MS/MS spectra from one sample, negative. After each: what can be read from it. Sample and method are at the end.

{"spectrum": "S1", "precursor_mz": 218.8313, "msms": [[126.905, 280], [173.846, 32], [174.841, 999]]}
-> Likely inorganic or metal-containing ion. RT 0.5 min.

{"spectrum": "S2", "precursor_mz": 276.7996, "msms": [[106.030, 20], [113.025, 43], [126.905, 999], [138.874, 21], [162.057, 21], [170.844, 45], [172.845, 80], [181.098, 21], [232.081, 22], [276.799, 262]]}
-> Likely inorganic or metal-containing ion. RT 0.5 min.

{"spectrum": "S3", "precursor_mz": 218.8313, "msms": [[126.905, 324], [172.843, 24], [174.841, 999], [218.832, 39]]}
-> Likely inorganic or metal-containing ion. RT 0.5 min.

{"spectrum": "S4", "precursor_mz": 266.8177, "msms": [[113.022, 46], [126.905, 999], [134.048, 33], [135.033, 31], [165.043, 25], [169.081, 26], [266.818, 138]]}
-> Likely inorganic or metal-containing ion. A better scan would help confirm this. RT 0.5 min.

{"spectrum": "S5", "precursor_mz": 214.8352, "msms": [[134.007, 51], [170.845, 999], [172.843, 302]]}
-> Likely Dibromoacetic acid, O=C(O)C(Br)Br (C2H2Br2O2, [M-H]-). RT 0.5 min.
Ranked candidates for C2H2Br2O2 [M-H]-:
Dibromoacetic acid, O=C(O)C(Br)Br, p=0.81
other, p=0.19
Fragment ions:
170.845 CHBr2-

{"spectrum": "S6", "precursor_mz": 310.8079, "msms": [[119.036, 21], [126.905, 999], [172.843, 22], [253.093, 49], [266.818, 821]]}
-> Likely inorganic or metal-containing ion. RT 0.5 min.

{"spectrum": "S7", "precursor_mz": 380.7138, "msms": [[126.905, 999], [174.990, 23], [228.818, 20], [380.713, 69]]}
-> Likely inorganic or metal-containing ion. A better scan would help confirm this. RT 0.6 min.

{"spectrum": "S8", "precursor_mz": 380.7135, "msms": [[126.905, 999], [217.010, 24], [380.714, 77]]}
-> Likely inorganic or metal-containing ion. A better scan would help confirm this. RT 0.6 min.

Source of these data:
Source: Asparagopsis taxiformis
Acquired on: Bruker timsTOF
Preparation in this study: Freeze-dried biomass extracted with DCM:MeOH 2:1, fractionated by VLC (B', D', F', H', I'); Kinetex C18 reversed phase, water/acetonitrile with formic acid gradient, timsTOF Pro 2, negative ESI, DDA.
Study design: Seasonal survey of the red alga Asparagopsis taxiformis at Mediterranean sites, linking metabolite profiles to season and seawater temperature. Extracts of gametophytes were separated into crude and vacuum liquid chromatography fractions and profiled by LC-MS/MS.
Sample: sampling year: 2022; time: Spring; material: gametophyte thalli; month: 4
Data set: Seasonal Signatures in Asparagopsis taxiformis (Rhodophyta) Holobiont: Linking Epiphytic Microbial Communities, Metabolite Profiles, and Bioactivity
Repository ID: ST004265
